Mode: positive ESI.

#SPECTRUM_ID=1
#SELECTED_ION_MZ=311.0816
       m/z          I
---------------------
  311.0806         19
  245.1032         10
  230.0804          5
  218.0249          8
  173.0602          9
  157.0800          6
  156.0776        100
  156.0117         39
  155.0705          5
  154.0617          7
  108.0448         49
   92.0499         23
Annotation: Likely Sulfadimethoxine, COc1cc(NS(=O)(=O)c2ccc(N)cc2)nc(OC)n1 (C12H14N4O4S, [M+H]+). Likely class: Benzene and substituted derivatives. Estimated probability 0.79. Elutes at 203 s.
Candidates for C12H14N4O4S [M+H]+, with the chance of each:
  Sulfadimethoxine, COc1cc(NS(=O)(=O)c2ccc(N)cc2)nc(OC)n1: 0.79
  sulphamoprine, COc1cc(OC)nc(NS(=O)(=O)c2ccc(N)cc2)n1: 0.09
  Sulfadoxine, COc1ncnc(NS(=O)(=O)c2ccc(N)cc2)c1OC: 0.05
  other: 0.07
Assigned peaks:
  311.0806: C12H15N4O4S+ precursor
  245.1032: C12H13N4O2+ (loss of H2O2S)
  156.0776: C6H10N3O2+ from *Nc1cc(OC)nc(OC)n1
  156.0117: C6H6NO2S+ from *S(=O)(=O)c1ccc(N)cc1
  155.0705: C8H11O3+ (loss of C4H4N4OS)
  154.0617: C6H8N3O2+ from *Nc1cc(OC)nc(OC)n1
  108.0448: C6H6NO+
  92.0499: C6H6N+ from *c1ccc(N)cc1

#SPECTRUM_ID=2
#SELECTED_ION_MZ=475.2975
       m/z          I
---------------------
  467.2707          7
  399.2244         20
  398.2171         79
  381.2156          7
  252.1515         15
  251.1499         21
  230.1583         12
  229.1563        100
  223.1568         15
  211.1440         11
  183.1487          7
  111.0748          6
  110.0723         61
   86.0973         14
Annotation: Small ions: 86.0973 C5H12N+. Elutes at 202 s.

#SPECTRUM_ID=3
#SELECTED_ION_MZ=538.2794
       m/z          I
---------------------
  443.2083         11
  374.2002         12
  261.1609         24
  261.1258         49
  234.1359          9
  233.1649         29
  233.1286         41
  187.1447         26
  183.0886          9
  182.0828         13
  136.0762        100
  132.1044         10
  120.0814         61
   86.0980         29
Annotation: Small ions: 136.0762 C8H10NO+, 120.0814 C8H10N+. Commonly read as 136.0762 (tyrosine immonium), 120.0814 (phenylalanine immonium), though other structures fit. Elutes at 203 s.

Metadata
Sample origin: Flavonifractor plautii
Mass spectrometer: maXis
Sample: medium: fecal culture medium with bile salts; extract: methanol; material: bacterial culture; strain: Clostridium orbiscindens CC43_001K; time: 72 h anaerobic incubation; method: polar C18 reverse phase, positive ESI, maXis Q-ToF
Data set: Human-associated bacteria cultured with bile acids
